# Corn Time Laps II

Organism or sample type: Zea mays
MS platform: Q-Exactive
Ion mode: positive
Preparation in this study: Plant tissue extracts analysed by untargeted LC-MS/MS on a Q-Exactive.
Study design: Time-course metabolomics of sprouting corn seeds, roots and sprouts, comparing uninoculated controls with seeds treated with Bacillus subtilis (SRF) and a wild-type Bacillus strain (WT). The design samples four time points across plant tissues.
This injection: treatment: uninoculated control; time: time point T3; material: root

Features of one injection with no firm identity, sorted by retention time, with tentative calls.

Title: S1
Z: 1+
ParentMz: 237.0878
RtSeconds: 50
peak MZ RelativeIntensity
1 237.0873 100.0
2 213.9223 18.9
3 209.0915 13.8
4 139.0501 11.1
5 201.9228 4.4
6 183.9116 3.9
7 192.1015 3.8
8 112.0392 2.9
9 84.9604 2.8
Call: The ion is C11H13N2O4+. A better scan would help confirm this.

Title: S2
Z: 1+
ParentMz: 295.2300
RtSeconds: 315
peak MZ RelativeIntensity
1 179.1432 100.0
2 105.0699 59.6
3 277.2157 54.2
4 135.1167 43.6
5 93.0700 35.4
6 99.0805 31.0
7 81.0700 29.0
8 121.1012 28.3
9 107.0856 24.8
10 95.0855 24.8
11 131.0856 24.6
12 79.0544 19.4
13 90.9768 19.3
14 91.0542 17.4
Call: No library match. No confident formula. Fragments with one fitting formula: 95.0855 C7H11+, 93.0700 C7H9+, 91.0542 C7H7+, 81.0700 C6H9+, 79.0544 C6H7+. Possible markers: 91.0542 (benzyl or tropylium).

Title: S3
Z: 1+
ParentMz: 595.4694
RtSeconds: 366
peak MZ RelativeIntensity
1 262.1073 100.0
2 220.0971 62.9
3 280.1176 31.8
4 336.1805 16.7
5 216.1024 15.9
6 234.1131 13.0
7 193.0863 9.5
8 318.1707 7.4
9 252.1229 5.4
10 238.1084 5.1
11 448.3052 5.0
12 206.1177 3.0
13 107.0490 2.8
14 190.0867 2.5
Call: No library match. Ranked ion formulas (unconfirmed): C34H63N2O6+ (score 0.24, explains 85%).

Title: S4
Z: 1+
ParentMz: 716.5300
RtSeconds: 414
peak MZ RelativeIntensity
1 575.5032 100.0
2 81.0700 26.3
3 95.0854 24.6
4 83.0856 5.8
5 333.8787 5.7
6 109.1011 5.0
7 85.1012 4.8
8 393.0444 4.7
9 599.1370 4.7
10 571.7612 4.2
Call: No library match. Ranked ion formulas (unconfirmed): C39H74NO10+ (score 0.54, explains 82%). Assuming C39H74NO10+: peaks explained: 575.5032 C37H67O4+, 109.1011 C8H13+, 95.0854 C7H11+, 85.1012 C6H13+, 83.0856 C6H11+, 81.0700 C6H9+.
